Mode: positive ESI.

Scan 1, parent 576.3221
133.0860/100% [C6H13O3+] 89.0602/95% [C4H9O2+] 185.0835/42% [C12H11NO+•] 177.1121/31% [C8H17O4+] 215.0946/29% [C13H13NO2+•] 273.1331/28% [C13H21O6+] 259.1171/23% [C12H19O6+] 229.1066/23% [C11H17O5+]
303.1440/22% [C14H23O7+] 153.0566/21% [C11H7N+•] 171.0675/19% [C11H9NO+•] 181.0494/17% [C9H9O4+] 97.0298/16% 127.0407/13% 125.0598/12% [C7H9O2+] 87.0454/8%
141.0564/8% 123.0456/8% 347.1770/7% 109.0300/7% 134.0912/7% 182.0553/7% 317.1643/6% 265.1466/6%
293.1275/5% 81.0348/3% 274.1398/3% 195.1245/3% 315.1425/3% 239.1510/3% 90.0640/3% 99.0452/3%
113.0607/3% 304.1511/3% 116.0717/3% 178.1171/2%
Annotation?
Tentative composition C24H50NO14+. This ion alone may not settle the call. (p = 0.75). RT 2.1 min.

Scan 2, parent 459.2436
259.1174/100% 153.0545/60% [C8H9O3+] 133.0859/50% [C6H13O3+] 89.0602/45% [C4H9O2+] 171.0650/34% [C8H11O4+] 303.1436/33% 109.0287/29% [C6H5O2+] 215.0911/28% [C10H15O5+]
125.0598/20% [C7H9O2+] 260.1203/17% 97.0288/16% [C5H5O2+] 87.0446/16% [C4H7O2+] 81.0341/16% [C5H5O+] 185.0806/15% [C9H13O4+] 127.0391/15% [C6H7O3+] 229.1069/12% [C11H17O5+]
141.0545/12% [C7H9O3+] 197.0808/11% [C10H13O4+] 151.0967/8% [C6H15O4+] 129.0548/8% [C6H9O3+] 99.0445/7% [C5H7O2+] 241.1068/7% [C12H17O5+] 304.1469/7% 154.0600/6%
195.1225/6% [C8H19O5+] 259.0916/5% 175.0991/5% 216.0950/4% 111.0445/4% [C6H7O2+] 85.0289/4% 131.0705/4% 117.0561/4%
259.0789/4% 347.1764/4% 173.0831/4% 177.1147/3%
Which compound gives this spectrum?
Tentative composition C19H39O12+. This ion alone may not settle the call. (p = 0.76). RT 1.8 min.

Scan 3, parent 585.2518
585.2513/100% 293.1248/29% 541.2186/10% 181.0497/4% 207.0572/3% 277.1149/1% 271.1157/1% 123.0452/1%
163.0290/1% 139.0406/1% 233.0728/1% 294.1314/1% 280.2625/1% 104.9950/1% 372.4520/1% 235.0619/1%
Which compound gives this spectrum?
Tentative composition C23H46KO14+. This ion alone may not settle the call. RT 2.1 min.

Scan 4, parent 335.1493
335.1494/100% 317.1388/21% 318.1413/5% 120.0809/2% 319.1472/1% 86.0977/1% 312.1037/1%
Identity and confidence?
Mass differences fit H2O to 317.1388. By mass alone: 120.0809 C8H10N+. RT 2.1 min.

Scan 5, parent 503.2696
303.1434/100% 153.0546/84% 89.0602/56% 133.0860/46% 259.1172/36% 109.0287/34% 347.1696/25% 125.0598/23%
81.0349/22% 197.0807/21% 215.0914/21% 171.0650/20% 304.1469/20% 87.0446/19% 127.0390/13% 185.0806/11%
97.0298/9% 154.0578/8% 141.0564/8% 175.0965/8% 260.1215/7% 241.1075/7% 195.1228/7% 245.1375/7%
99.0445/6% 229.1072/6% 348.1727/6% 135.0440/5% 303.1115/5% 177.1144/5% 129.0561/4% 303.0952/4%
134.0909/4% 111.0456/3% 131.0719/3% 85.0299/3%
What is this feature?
By mass alone: 153.0546 C8H9O3+, 133.0860 C6H13O3+, 127.0390 C6H7O3+, 125.0598 C7H9O2+, 109.0287 C6H5O2+, 99.0445 C5H7O2+, 89.0602 C4H9O2+, 87.0446 C4H7O2+. RT 2.1 min.

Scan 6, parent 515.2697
153.0546/100% [C8H9O3+] 89.0602/94% [C4H9O2+] 133.0860/70% [C6H13O3+] 303.1435/54% 109.0287/51% [C6H5O2+] 259.1174/44% [C12H19O6+] 347.1697/41% 81.0341/29% [C5H5O+]
125.0598/27% [C7H9O2+] 215.0912/25% [C10H15O5+] 171.0652/23% [C8H11O4+] 87.0446/22% [C4H7O2+] 185.0808/21% [C9H13O4+] 97.0288/21% [C5H5O2+] 197.0808/19% [C10H13O4+] 391.1957/18%
127.0391/16% [C6H7O3+] 141.0546/15% [C7H9O3+] 177.1121/12% [C8H17O4+] 195.1226/12% [C8H19O5+] 241.1069/11% [C12H17O5+] 229.1070/10% [C11H17O5+] 304.1468/10% 154.0580/10%
348.1735/10% 99.0444/8% [C5H7O2+] 260.1209/7% 135.0441/7% [C8H7O2+] 175.0965/6% [C8H15O4+] 134.0892/6% 239.1489/6% [C10H23O6+] 111.0443/5% [C6H7O2+]
90.0635/5% 392.1998/5% 273.1331/5% [C13H21O6+] 285.1329/5%
Annotation?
Tentative composition C22H43O13+. (p = 0.56). RT 2.1 min.

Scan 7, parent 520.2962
153.0545/100% [C8H9O3+] 89.0602/67% [C4H9O2+] 133.0860/55% [C6H13O3+] 259.1174/54% [C12H19O6+] 303.1435/42% 215.0913/30% [C10H15O5+] 109.0287/25% [C6H5O2+] 195.1226/25% [C8H19O5+]
125.0598/23% [C7H9O2+] 87.0446/20% [C4H7O2+] 127.0391/20% [C6H7O3+] 171.0651/20% [C8H11O4+] 347.1696/20% 141.0545/20% [C7H9O3+] 81.0341/19% [C5H5O+] 151.0965/17% [C6H15O4+]
197.0807/16% [C10H13O4+] 97.0288/16% [C5H5O2+] 185.0806/15% [C9H13O4+] 177.1119/11% [C8H17O4+] 154.0579/10% 260.1208/9% 229.1068/8% [C11H17O5+] 304.1469/8%
241.1069/8% [C12H17O5+] 239.1487/8% [C10H23O6+] 99.0445/8% [C5H7O2+] 129.0547/7% [C6H9O3+] 175.0965/7% [C8H15O4+] 85.0289/6% [C4H5O2+] 103.0393/5% [C4H7O3+] 145.0497/5% [C6H9O4+]
131.0704/5% [C6H11O3+] 348.1734/5% 471.2442/5% [C20H39O12+ loss of CH7NO] 216.0944/5%
What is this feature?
Ion C21H46NO13+, likely [M+NH4]+ of C21H42O13; structure open. Class: Organooxygen compounds. (p = 0.81). RT 2.0 min.

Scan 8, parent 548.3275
89.0602/100% [C4H9O2+] 133.0859/90% [C6H13O3+] 303.1434/75% 153.0545/73% [C8H9O3+] 259.1173/64% [C12H19O6+] 347.1695/47% 215.0912/44% [C10H15O5+] 109.0287/32% [C6H5O2+]
171.0650/31% [C8H11O4+] 195.1226/31% [C8H19O5+] 177.1120/28% [C8H17O4+] 185.0807/26% [C9H13O4+] 125.0598/24% [C7H9O2+] 87.0446/21% [C4H7O2+] 97.0288/20% [C5H5O2+] 239.1486/19% [C10H23O6+]
273.1329/17% [C13H21O6+] 81.0340/17% [C5H5O+] 197.0808/17% [C10H13O4+] 229.1069/16% [C11H17O5+] 141.0545/15% [C7H9O3+] 127.0391/14% [C6H7O3+] 304.1467/13% 471.2434/12% [C20H39O12+ loss of C3H11NO]
241.1068/11% [C12H17O5+] 260.1208/10% 348.1728/10% 99.0444/9% [C5H7O2+] 129.0546/8% [C6H9O3+] 175.0963/8% [C8H15O4+] 285.1328/7% [C14H21O6+] 151.0965/7% [C6H15O4+]
154.0579/6% 134.0892/6% 131.0703/6% [C6H11O3+] 216.0946/5%
Best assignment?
Ion C23H50NO13+, likely [M+NH4]+ of C23H46O13; structure open. (p = 0.77). RT 1.9 min.

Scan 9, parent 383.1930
127.0391/100% [C6H7O3+] 89.0602/86% [C4H9O2+] 153.0568/78% 103.0395/59% [C4H7O3+] 133.0876/54% 141.0547/54% [C7H9O3+] 85.0291/51% [C4H5O2+] 97.0289/51% [C5H5O2+]
215.0912/47% 145.0495/43% [C6H9O4+] 185.0835/40% 163.0602/37% [C6H11O5+] 125.0615/34% 87.0445/28% [C4H7O2+] 129.0551/27% [C6H9O3+] 151.0972/26% [C6H15O4+]
109.0288/25% [C6H5O2+] 81.0341/25% [C5H5O+] 99.0456/24% 344.0023/22% 171.0678/22% 215.0347/22% 233.0462/21% 259.1218/20%
139.0406/19% 131.0719/15% 223.9792/14% 173.0824/13% 237.9576/11% 229.1086/9% 246.9950/8% 347.1751/8%
107.0719/6% 241.9902/6% 307.1068/6% 217.1097/6%
Best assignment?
Ion C16H31O10+, likely [M+H]+ of C16H30O10; structure open. (p = 0.75). RT 1.7 min.

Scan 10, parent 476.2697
153.0545/100% [C8H9O3+] 89.0602/86% [C4H9O2+] 133.0860/69% [C6H13O3+] 259.1174/57% [C12H19O6+] 215.0946/40% [C13H13NO2+•] 97.0299/38% 151.0965/34% [C6H15O4+] 303.1430/34%
109.0287/33% [C6H5O2+] 195.1227/32% [C8H19O5+] 87.0446/32% [C4H7O2+] 185.0807/30% [C9H13O4+] 107.0495/30% [C7H7O+] 171.0651/29% [C8H11O4+] 141.0565/29% 125.0614/27%
115.0391/22% [C5H7O3+] 81.0341/20% [C5H5O+] 184.0757/19% [C12H10NO+] 149.0982/19% 127.0391/19% [C6H7O3+] 85.0289/18% [C4H5O2+] 133.0494/16% [C5H9O4+] 177.1145/16% [C11H15NO+•]
197.0810/15% [C10H13O4+] 129.0563/14% 154.0601/13% 229.1072/11% [C11H17O5+] 99.0456/11% 217.1074/11% [C10H17O5+] 239.1529/11% [C13H21NO3+•] 149.0600/11% [C9H9O2+]
241.1115/10% 131.0720/10% 159.0771/10% 169.0519/9%
What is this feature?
Tentative composition C19H42NO12+. A better scan would help confirm this. (p = 0.75). RT 1.9 min.

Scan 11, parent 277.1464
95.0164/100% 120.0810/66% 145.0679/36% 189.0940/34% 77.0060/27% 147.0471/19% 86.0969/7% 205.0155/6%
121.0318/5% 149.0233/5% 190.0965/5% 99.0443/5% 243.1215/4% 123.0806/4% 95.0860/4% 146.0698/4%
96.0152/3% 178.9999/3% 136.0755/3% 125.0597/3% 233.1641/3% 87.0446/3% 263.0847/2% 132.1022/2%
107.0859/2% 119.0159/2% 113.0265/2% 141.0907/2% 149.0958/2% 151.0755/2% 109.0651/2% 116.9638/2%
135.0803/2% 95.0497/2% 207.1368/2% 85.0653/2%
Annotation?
By mass alone: 120.0810 C8H10N+, 86.0969 C5H12N+. RT 2.0 min.

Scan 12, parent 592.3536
153.0545/100% [C8H9O3+] 89.0602/93% [C4H9O2+] 347.1696/87% 133.0859/76% [C6H13O3+] 303.1433/57% [C14H23O7+] 109.0287/52% [C6H5O2+] 259.1173/44% [C12H19O6+] 391.1956/41%
215.0912/29% [C10H15O5+] 197.0806/27% [C10H13O4+] 125.0598/27% [C7H9O2+] 87.0446/26% [C4H7O2+] 81.0340/22% [C5H5O+] 241.1067/22% [C12H17O5+] 239.1487/21% [C10H23O6+] 195.1225/20% [C8H19O5+]
171.0650/20% [C8H11O4+] 348.1728/20% 177.1120/16% [C8H17O4+] 97.0288/14% [C5H5O2+] 285.1329/13% [C14H21O6+] 185.0804/13% [C9H13O4+] 304.1467/13% 141.0546/11% [C7H9O3+]
392.1991/10% 127.0390/10% [C6H7O3+] 154.0578/10% 151.0962/8% [C6H15O4+] 175.0965/8% [C8H15O4+] 260.1213/8% 99.0444/8% [C5H7O2+] 134.0893/6%
515.2702/6% [C22H43O13+ loss of C3H11NO] 90.0634/5% 135.0442/5% [C8H7O2+] 123.0442/5% [C7H7O2+]
What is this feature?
Ion C25H54NO14+, likely [M+NH4]+ of C25H50O14; structure open. (p = 0.80). RT 2.1 min.

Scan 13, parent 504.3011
153.0546/100% [C8H9O3+] 259.1174/98% [C12H19O6+] 89.0602/91% [C4H9O2+] 133.0860/79% [C6H13O3+] 185.0807/62% [C9H13O4+] 215.0912/58% [C10H15O5+] 151.0964/52% [C6H15O4+] 303.1434/47%
195.1226/39% [C8H19O5+] 109.0287/37% [C6H5O2+] 171.0676/37% [C11H9NO+•] 125.0598/29% [C7H9O2+] 141.0545/29% [C7H9O3+] 97.0289/28% [C5H5O2+] 87.0446/26% [C4H7O2+] 197.0807/24% [C10H13O4+]
81.0341/21% [C5H5O+] 177.1121/17% [C8H17O4+] 391.1962/15% [C18H31O9+] 260.1206/15% 347.1696/15% 241.1066/14% [C12H17O5+] 127.0392/14% [C6H7O3+] 99.0444/14% [C5H7O2+]
175.0991/13% [C11H13NO+•] 129.0563/10% 427.2262/10% 154.0602/10% 229.1105/10% 239.1528/9% 216.0952/8% 173.0832/8%
273.1369/8% 304.1520/8% 85.0298/7% 305.1633/7%
Best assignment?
Tentative composition C21H46NO12+. (p = 0.77). RT 1.9 min.

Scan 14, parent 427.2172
153.0545/100% [C8H9O3+] 259.1173/67% 89.0602/66% [C4H9O2+] 133.0860/51% [C6H13O3+] 215.0913/50% [C10H15O5+] 171.0650/35% [C8H11O4+] 141.0545/35% [C7H9O3+] 97.0288/34% [C5H5O2+]
303.1435/33% 109.0287/32% [C6H5O2+] 125.0598/31% [C7H9O2+] 81.0340/30% [C5H5O+] 185.0807/28% [C9H13O4+] 87.0445/26% [C4H7O2+] 127.0391/26% [C6H7O3+] 195.1227/14% [C8H19O5+]
99.0445/13% [C5H7O2+] 197.0806/13% [C10H13O4+] 129.0546/13% [C6H9O3+] 151.0963/12% [C6H15O4+] 154.0580/10% 260.1252/8% 229.1071/8% [C11H17O5+] 175.0963/7% [C8H15O4+]
173.0811/7% [C8H13O4+] 85.0289/7% [C4H5O2+] 131.0701/7% [C6H11O3+] 217.1068/6% [C10H17O5+] 216.0944/5% 304.1466/5% 113.0600/5% [C6H9O2+] 241.1064/5%
107.0717/5% 134.0911/5% 177.1120/4% [C8H17O4+] 143.0702/4%
What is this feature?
Ion C18H35O11+, likely [M+H]+ of C18H34O11; structure open. (p = 0.81). RT 1.8 min.

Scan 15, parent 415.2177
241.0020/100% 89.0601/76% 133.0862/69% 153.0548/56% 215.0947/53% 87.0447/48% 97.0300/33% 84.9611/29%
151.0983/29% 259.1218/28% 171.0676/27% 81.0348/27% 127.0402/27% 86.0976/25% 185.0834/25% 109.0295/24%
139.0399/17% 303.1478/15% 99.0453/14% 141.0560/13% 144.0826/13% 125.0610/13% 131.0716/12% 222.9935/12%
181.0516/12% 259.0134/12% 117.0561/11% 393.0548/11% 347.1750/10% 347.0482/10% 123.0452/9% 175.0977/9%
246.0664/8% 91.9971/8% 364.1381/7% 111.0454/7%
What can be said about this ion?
By mass alone: 153.0548 C8H9O3+, 151.0983 C7H11N4+, 133.0862 C6H13O3+, 89.0601 C4H9O2+, 87.0447 C4H7O2+. RT 1.6 min.

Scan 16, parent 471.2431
153.0545/100% [C8H9O3+] 89.0602/54% [C4H9O2+] 259.1173/48% [C12H19O6+] 133.0859/47% [C6H13O3+] 303.1433/37% 81.0340/28% [C5H5O+] 109.0287/27% [C6H5O2+] 125.0598/26% [C7H9O2+]
171.0650/23% [C8H11O4+] 215.0912/23% [C10H15O5+] 141.0544/20% [C7H9O3+] 87.0445/19% [C4H7O2+] 97.0288/17% [C5H5O2+] 185.0807/15% [C9H13O4+] 347.1697/14% 127.0390/13% [C6H7O3+]
197.0808/13% [C10H13O4+] 154.0578/10% 195.1224/10% [C8H19O5+] 229.1068/8% [C11H17O5+] 304.1472/8% 260.1206/7% 175.0963/7% [C8H15O4+] 99.0444/7% [C5H7O2+]
234.0857/7% 129.0546/6% [C6H9O3+] 151.0964/6% [C6H15O4+] 177.1122/5% [C8H17O4+] 217.1074/5% [C10H17O5+] 131.0706/5% [C6H11O3+] 134.0892/4% 241.1069/4%
348.1721/3% 90.0636/3% 113.0598/3% 85.0287/3%
What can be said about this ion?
Ion C20H39O12+, likely [M+H]+ of C20H38O12; structure open. (p = 0.77). RT 2.1 min.

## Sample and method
Listed for the study as a whole: Homo sapiens, environmental samples
Acquired on: Orbitrap (Q-Exactive)
Preparation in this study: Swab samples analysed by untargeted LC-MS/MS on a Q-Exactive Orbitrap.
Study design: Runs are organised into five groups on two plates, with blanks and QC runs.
Material: swab
Repository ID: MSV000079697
